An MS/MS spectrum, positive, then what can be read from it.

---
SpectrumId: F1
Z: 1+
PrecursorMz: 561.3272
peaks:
  70.0655: 4309  # C4H8N+
  72.0811: 9999  # C4H10N+
  86.0966: 7558  # C5H12N+
  101.0711: 2737  # C4H9N2O+
  187.1443: 9975  # C9H19N2O2+
  215.1394: 6786  # C10H19N2O3+
  228.1348: 3156  # C10H18N3O3+
  230.1140: 4956  # C9H16N3O4+
  231.0977: 2986  # C9H15N2O5+
  248.1247: 2273  # C9H18N3O5+
Interpretation: Best ion formula, uncertain: C24H45N6O9+. This scan alone may not settle the call. (p = 0.66). It comes off at 128 s.

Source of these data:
Organism or sample type: Mus musculus
Acquired on: Q Exactive
Study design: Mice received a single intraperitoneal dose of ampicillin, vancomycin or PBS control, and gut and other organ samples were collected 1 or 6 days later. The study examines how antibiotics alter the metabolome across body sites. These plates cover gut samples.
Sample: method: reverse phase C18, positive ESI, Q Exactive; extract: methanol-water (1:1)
Title: ABX 3D Mouse Plates 1-16
